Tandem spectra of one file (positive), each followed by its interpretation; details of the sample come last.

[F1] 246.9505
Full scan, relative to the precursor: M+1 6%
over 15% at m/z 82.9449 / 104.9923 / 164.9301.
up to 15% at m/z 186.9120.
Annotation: Likely inorganic or metal-containing ion. It comes off at 19.2 min.

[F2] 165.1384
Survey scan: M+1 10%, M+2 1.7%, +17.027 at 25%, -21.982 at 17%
over 15% at m/z 83.0240 / 120.0808 [C8H10N+ (loss of C2H7N)] / 165.1386 [C10H17N2+ precursor].
up to 15% at m/z 70.0652 [C4H8N+ (loss of C6H9N)] / 83.0603 [C4H7N2+ (loss of C6H10)] / 94.0651 [C6H8N+ (loss of C4H9N)] / 96.0807 [C6H10N+ (loss of C4H7N)] / 108.0808 [C7H10N+ (loss of C3H7N)] / 110.0964 [C7H12N+ (loss of C3H5N)] / 122.0714 / 122.0964 [C8H12N+ (loss of C2H5N)] / 123.0665 / 123.0918 [C7H11N2+ (loss of C3H6)] / 124.0506 / 124.0870 / 124.1121 [C8H14N+ (loss of C2H3N)] / 137.1074 [C8H13N2+ (loss of C2H4)] / 148.1121 [C10H14N+ (loss of NH3)] / 150.1152.
Annotation: C10H17N2+; most likely C10H16N2 as [M+H]+. No structure assigned. It comes off at 6.6 min.

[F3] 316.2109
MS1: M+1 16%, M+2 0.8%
over 15% at m/z 102.0913 [C5H12NO+] / 123.1168 [C9H15+] / 159.0652 [C7H11O4+] / 176.0917 [C7H14NO4+] / 216.1229 [C10H18NO4+] / 316.2112 [C16H30NO5+ precursor].
up to 15% at m/z 62.0602 [C2H8NO+] / 81.0699 [C6H9+] / 84.0808 [C5H10N+] / 85.0648 [C5H9O+] / 115.0390 [C5H7O3+] / 128.1070 [C7H14NO+].
Annotation: [M+H]+ of C16H29NO5; best candidate, uncertain: COC(=O)CCC(=O)OCCN1C(C)(C)CC(O)CC1(C)C. Likely class: Fatty Acyls. It comes off at 10.2 min.
Possible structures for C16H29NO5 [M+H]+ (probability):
- 62% COC(=O)CCC(=O)OCCN1C(C)(C)CC(O)CC1(C)C
- 7% C=C(CC(=O)OC)OOCCN1C(C)(C)CC(O)CC1(C)C
- 5% COC(=O)CCC(=O)OCCN1C(C)(C)CCC(O)C1(C)C
- 26% other

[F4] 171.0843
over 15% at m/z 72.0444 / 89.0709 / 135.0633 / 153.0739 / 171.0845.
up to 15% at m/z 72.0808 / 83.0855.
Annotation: Composition C8H12NO3+; not identified further. What was isolated is the M+1 isotope of that ion. The spectrum may be mixed. It comes off at 10.5 min.

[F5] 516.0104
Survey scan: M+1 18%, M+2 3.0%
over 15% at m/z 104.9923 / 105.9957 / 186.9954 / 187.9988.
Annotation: Candidate ion formulas, none certain: C15H20NO13P2S+, score 0.11. It comes off at 17.7 min.

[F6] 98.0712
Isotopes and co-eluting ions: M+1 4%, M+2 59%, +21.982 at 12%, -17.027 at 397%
over 15% at m/z 54.0342 [C3H4N+ (loss of CH4N2)] / 56.0498 [C3H6N+ (loss of CH2N2)] / 57.0450 [C2H5N2+ (loss of C2H3N)] / 70.0652 / 81.0447 [C4H5N2+ (loss of NH3)] / 81.0699 / 98.0713 [C4H8N3+ precursor].
up to 15% at m/z 55.0546 / 57.0212 / 68.0496 / 69.0574 / 71.0604 / 71.0856 / 79.0542.
Annotation: Composition C4H8N3+; not identified further. It comes off at 7.2 min.

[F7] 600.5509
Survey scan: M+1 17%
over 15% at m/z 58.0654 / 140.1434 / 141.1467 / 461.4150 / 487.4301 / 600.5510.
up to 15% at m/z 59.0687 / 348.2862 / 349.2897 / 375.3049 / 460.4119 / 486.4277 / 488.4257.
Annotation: Best ion formula, uncertain: C35H67N8+. What was isolated is the M+1 isotope of that ion. It comes off at 13.0 min.

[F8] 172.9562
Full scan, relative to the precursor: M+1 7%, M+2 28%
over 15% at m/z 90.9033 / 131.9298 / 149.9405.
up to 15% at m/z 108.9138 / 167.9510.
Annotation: Likely inorganic or metal-containing ion. It comes off at 13.8 min.

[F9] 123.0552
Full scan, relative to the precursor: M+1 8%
over 15% at m/z 82.0525 / 123.0552 [C6H7N2O+ precursor].
up to 15% at m/z 80.0494 [C5H6N+ (loss of HNCO)] / 96.0443 [C5H6NO+ (loss of HCN)].
Annotation: [M+H]+ of C6H6N2O; a weak lead is Nicotinamide, NC(=O)c1cccnc1 or something close to it. Likely class: Pyridines and derivatives. It comes off at 6.5 min.
Possible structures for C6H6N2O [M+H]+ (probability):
- 44% Nicotinamide, NC(=O)c1cccnc1
- 56% other

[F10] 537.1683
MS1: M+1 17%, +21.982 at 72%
over 15% at m/z 137.0459 [C5H5N4O+].
Annotation: [2M+H]+ of C10H12N4O5; best candidate, uncertain: Inosine, O=c1nc[nH]c2c1ncn2C1OC(CO)C(O)C1O. Another ion of the same compound would help confirm this. It comes off at 13.7 min.

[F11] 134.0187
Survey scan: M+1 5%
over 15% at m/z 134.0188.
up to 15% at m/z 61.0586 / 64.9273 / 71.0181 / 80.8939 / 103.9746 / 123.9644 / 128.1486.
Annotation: Likely inorganic or metal-containing ion. It comes off at 16.9 min.

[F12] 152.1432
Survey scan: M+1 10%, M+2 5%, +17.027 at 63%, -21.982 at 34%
over 15% at m/z 152.1434 [C10H18N+ precursor].
up to 15% at m/z 56.0498 [C3H6N+ (loss of C7H12)] / 58.0654 [C3H8N+ (loss of C7H10)] / 67.0543 [C5H7+ (loss of C5H11N)] / 70.0653 [C4H8N+ (loss of C6H10)] / 72.0808 [C4H10N+ (loss of C6H8)] / 79.0543 [C6H7+ (loss of C4H11N)] / 81.0698 [C6H9+ (loss of C4H9N)] / 82.0652 [C5H8N+ (loss of C5H10)] / 84.0807 [C5H10N+ (loss of C5H8)] / 94.0651 [C6H8N+ (loss of C4H10)] / 96.0808 [C6H10N+ (loss of C4H8)] / 107.0855 [C8H11+ (loss of C2H7N)] / 108.0806 [C7H10N+ (loss of C3H8)] / 109.1012 [C8H13+ (loss of C2H5N)] / 110.0965 [C7H12N+ (loss of C3H6)] / 122.0964 [C8H12N+ (loss of C2H6)] / 123.1043 / 124.0758 / 124.1121 [C8H14N+ (loss of C2H4)] / 134.0600 / 150.1277.
Annotation: Best ion formula, uncertain: C10H18N+. It comes off at 9.7 min.

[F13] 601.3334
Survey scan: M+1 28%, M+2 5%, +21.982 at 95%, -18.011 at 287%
over 15% at m/z 57.0702 [C4H9+] / 71.0856 [C5H11+] / 85.1012 [C6H13+] / 95.0855 [C7H11+] / 98.9841 [H4O4P+] / 155.0104 [C3H8O5P+] / 341.3043 [C21H41O3+].
up to 15% at m/z 57.0338 [C3H5O+] / 67.0543 [C5H7+] / 69.0700 [C5H9+] / 81.0699 [C6H9+] / 83.0855 [C6H11+] / 97.1012 [C7H13+] / 109.0284 [C6H5O2+] / 109.1012 [C8H13+] / 123.1168 [C9H15+] / 173.0209 [C3H10O6P+].
Annotation: Likely the lipid LPI 18:0 (C27H53O12P, [M+H]+). It comes off at 11.7 min.

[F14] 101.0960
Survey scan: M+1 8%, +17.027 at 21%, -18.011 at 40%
over 15% at m/z 55.0546 [C4H7+ (loss of C2H6O)] / 57.0338 [C3H5O+ (loss of C3H8)] / 57.0702 [C4H9+ (loss of C2H4O)].
up to 15% at m/z 53.0026 / 59.0494 [C3H7O+ (loss of C3H6)] / 59.0607.
Annotation: C6H13O+; most likely C6H12O as [M+H]+. No structure assigned. Likely class: Organooxygen compounds. It comes off at 12.3 min.
Possible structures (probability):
- 9% n-Butyl vinyl ether, C=COCCCC as [M+H]+
- 4% 2-Butoxyethanol, CCCCOCCO as [M+H-H2O]+
- 4% 1-ethenoxy-2-methylpropane, C=COCC(C)C as [M+H]+
- 3% 3-methylpentanal, CCC(C)CC=O as [M+H]+
- 3% 3,3-Dimethylbutyraldehyde, CC(C)(C)CC=O as [M+H]+
- 77% other

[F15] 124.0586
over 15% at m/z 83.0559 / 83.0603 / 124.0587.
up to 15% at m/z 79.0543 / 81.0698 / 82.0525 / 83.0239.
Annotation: No confident match or formula. The spectrum may be mixed. It comes off at 6.4 min.

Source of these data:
Organism: Mus musculus
Acquired on: Thermo Exactive Plus Orbitrap
Genotype: wild type
Method: HILIC, positive mode
Material: bone marrow-derived macrophages
Time: 9 h
Treatment: cystine starvation
This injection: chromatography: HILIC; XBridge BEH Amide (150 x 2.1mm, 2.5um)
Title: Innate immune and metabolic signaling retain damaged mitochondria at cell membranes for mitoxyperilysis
